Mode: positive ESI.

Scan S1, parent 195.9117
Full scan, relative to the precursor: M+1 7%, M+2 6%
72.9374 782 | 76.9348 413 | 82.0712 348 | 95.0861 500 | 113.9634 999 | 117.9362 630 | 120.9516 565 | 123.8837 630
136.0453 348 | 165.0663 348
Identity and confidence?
Reads as inorganic or metal-containing ion. This scan alone may not settle the call. Confidence 0.78. Eluted at 338 s. Energy setting: 15.

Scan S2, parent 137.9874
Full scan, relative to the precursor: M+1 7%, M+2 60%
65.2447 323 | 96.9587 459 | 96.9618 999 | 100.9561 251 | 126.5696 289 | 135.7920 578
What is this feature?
Reads as inorganic or metal-containing ion. This scan alone may not settle the call. Confidence 0.78. Eluted at 253 s. Energy setting: 15.

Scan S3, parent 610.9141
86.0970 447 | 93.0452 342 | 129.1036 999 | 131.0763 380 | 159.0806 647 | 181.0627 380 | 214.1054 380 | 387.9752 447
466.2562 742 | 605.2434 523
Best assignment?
No confident match or formula. The spectrum may be mixed. Eluted at 351 s. Energy setting: 15.

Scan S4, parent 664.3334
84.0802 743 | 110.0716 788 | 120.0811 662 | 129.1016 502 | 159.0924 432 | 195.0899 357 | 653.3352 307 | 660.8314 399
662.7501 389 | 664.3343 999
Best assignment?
Unassigned. The spectrum may be mixed. Eluted at 353 s. Energy setting: 15.

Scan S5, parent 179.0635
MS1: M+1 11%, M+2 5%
97.9701 84 | 99.0903 61 | 113.9633 63 | 135.0156 162 | 136.0214 999 C7H6NS+ (loss of C2H5N) | 138.0179 80 | 163.0318 70 C8H7N2S+ (loss of CH4) | 164.0385 309
177.0440 76 | 179.0636 542 precursor
What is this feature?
C9H11N2S+; most likely C9H10N2S as [M+H]+. No structure assigned. This scan alone may not settle the call. Confidence 0.79. Eluted at 261 s. Energy setting: 15.
Candidates, with the chance of each: N,N-dimethyl-1,3-benzothiazol-2-amine, CN(C)c1nc2ccccc2s1 as [M+H]+ (0.17); N,N-dimethyl-1,3-benzothiazol-1-ium-1-amine, CN(C)[s+]1cnc2ccccc21 as [M]+ (0.05); other (0.78)

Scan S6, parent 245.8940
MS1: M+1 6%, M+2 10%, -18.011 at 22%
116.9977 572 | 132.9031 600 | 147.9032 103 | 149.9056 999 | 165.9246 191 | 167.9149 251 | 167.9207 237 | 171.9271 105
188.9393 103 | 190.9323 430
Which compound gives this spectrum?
Reads as inorganic or metal-containing ion. This scan alone may not settle the call. Confidence 0.78. Eluted at 318 s. Energy setting: 15.

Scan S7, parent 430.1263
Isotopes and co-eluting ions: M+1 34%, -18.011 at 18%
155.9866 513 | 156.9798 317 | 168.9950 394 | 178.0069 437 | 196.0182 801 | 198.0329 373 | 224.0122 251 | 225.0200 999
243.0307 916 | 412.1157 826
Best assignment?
Reads as iron adduct ion (FeC18H30O8+). Confidence 0.84. Eluted at 264 s. Energy setting: 15.

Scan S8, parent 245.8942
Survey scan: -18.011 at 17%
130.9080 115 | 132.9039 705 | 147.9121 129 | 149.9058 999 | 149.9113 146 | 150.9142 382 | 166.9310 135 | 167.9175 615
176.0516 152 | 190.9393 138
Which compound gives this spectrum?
Reads as inorganic or metal-containing ion. Confidence 0.80. Eluted at 343 s. Energy setting: 15.

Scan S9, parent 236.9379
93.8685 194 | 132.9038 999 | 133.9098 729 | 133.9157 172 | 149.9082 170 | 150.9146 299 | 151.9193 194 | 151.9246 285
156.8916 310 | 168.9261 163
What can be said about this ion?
Reads as inorganic or metal-containing ion. This scan alone may not settle the call. Confidence 0.78. The spectrum may be mixed. Eluted at 278 s. Energy setting: 15.

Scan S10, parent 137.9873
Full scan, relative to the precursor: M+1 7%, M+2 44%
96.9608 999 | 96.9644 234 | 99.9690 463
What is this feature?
Reads as inorganic or metal-containing ion. Confidence 0.80. Eluted at 274 s. Energy setting: 15.

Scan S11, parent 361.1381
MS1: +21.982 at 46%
170.0837 417 C11H10N2+• | 198.0780 271 C12H10N2O+• | 199.0862 467 C12H11N2O+ | 200.0931 513 C9H14NO4+ | 213.1008 830 C10H15NO4+• | 227.1180 296 C14H15N2O+ | 228.0900 295 C13H12N2O2+• | 255.1107 549 C12H17NO5+•
273.1237 999 C15H17N2O3+ (loss of C3H4O3) | 333.1426 406 C17H21N2O5+ (loss of CO)
Best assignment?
Best ion formula, uncertain: C18H21N2O6+. Confidence 0.52. Eluted at 254 s. Energy setting: 15.
Candidates for C18H20N2O6 [M+H]+, with the chance of each: Nc1ccc(-c2ccc(NC3OC(C(=O)O)C(O)C(O)C3O)cc2)cc1 (0.15); other (0.85)

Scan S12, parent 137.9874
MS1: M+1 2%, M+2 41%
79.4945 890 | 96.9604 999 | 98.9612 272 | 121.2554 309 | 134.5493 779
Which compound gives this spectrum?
Reads as inorganic or metal-containing ion. This scan alone may not settle the call. Confidence 0.77. Eluted at 290 s. Energy setting: 15.

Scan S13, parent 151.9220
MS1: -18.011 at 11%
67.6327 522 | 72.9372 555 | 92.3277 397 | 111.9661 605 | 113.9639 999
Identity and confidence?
Reads as inorganic or metal-containing ion. This scan alone may not settle the call. Confidence 0.78. Eluted at 304 s. Energy setting: 15.

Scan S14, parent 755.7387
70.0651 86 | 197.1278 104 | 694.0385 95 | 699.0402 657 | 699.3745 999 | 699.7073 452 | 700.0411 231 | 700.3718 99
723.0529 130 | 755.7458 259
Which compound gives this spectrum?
Unassigned. The spectrum may be mixed. Eluted at 341 s. Energy setting: 15.

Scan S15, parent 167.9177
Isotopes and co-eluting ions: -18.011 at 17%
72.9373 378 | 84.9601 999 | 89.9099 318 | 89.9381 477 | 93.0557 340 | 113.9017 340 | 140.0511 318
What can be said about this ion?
Reads as inorganic or metal-containing ion. This scan alone may not settle the call. Confidence 0.78. Eluted at 335 s. Energy setting: 15.

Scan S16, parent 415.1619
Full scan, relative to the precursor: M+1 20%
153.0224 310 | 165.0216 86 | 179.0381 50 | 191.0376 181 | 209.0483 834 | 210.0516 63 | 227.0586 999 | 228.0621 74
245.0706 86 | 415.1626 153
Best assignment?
Reads as metal adduct ion. Confidence 0.53. Eluted at 267 s. Energy setting: 15.

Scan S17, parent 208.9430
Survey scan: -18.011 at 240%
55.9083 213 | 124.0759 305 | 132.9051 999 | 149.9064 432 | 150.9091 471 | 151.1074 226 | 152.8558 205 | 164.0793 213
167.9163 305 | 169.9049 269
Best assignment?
Reads as inorganic or metal-containing ion. This scan alone may not settle the call. Confidence 0.78. Eluted at 286 s. Energy setting: 15.

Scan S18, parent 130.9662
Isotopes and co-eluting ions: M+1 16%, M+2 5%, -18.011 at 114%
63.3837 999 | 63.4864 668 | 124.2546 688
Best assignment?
Reads as inorganic or metal-containing ion. This scan alone may not settle the call. Confidence 0.77. Eluted at 288 s. Energy setting: 15.

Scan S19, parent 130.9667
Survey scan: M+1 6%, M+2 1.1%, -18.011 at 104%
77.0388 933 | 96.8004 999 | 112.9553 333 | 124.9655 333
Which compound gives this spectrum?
Reads as inorganic or metal-containing ion. This scan alone may not settle the call. Confidence 0.77. Eluted at 279 s. Energy setting: 15.

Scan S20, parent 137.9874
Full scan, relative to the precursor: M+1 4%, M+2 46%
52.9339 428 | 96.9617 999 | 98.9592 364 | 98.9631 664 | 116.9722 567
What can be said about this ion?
Reads as inorganic or metal-containing ion. This scan alone may not settle the call. Confidence 0.78. Eluted at 337 s. Energy setting: 15.

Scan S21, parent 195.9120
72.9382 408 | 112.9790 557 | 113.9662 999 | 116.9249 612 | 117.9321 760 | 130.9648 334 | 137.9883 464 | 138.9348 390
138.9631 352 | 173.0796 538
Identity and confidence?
Reads as inorganic or metal-containing ion. This scan alone may not settle the call. Confidence 0.78. Eluted at 282 s. Energy setting: 15.

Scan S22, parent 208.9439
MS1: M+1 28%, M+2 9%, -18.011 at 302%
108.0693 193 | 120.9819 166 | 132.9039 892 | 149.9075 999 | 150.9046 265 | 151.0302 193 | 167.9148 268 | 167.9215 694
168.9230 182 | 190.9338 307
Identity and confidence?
Reads as inorganic or metal-containing ion. This scan alone may not settle the call. Confidence 0.78. Eluted at 255 s. Energy setting: 15.

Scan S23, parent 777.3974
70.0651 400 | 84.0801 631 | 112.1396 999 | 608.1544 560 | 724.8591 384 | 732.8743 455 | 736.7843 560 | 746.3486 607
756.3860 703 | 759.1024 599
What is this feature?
No confident match or formula. The spectrum may be mixed. Eluted at 347 s. Energy setting: 15.

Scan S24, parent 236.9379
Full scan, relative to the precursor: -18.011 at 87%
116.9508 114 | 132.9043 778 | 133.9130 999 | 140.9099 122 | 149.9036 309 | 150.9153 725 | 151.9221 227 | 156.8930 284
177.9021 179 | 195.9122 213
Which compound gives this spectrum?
Reads as inorganic or metal-containing ion. Confidence 0.80. Eluted at 307 s. Energy setting: 15.

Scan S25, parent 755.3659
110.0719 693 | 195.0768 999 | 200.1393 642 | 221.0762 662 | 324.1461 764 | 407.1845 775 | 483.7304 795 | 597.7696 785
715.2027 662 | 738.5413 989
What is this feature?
Reads as multiply charged ion. Another ion of the same compound would help confirm this. Confidence 0.90. The spectrum may be mixed. Eluted at 320 s. Energy setting: 15.

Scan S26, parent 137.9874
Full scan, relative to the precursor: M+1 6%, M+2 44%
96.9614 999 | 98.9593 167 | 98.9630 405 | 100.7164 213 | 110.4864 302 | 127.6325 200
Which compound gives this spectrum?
Reads as inorganic or metal-containing ion. This scan alone may not settle the call. Confidence 0.78. Eluted at 329 s. Energy setting: 15.

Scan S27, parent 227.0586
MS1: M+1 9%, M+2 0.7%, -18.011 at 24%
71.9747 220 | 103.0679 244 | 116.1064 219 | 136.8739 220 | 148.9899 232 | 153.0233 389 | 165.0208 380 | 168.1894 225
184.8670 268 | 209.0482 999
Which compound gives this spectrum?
Best ion formula, uncertain: C8H11N4O2S+. This scan alone may not settle the call. Some main peaks are unassigned, so the spectrum may be mixed. Eluted at 269 s. Energy setting: 15.

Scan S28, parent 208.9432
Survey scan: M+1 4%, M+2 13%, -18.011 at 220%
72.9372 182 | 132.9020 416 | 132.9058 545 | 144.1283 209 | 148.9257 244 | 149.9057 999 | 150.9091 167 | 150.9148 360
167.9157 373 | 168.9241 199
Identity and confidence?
Reads as inorganic or metal-containing ion. This scan alone may not settle the call. Confidence 0.78. Eluted at 326 s. Energy setting: 15.

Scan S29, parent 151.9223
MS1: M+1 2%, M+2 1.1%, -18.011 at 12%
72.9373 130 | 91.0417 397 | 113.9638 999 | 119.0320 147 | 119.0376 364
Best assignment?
Reads as inorganic or metal-containing ion. This scan alone may not settle the call. Confidence 0.73. Eluted at 311 s. Energy setting: 15.

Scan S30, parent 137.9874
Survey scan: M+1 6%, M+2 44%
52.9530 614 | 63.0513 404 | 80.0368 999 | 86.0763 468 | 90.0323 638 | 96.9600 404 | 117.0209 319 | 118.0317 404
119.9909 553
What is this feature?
Reads as inorganic or metal-containing ion. This scan alone may not settle the call. Confidence 0.77. Eluted at 313 s. Energy setting: 15.

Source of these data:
MS platform: Waters SYNAPT G2-S
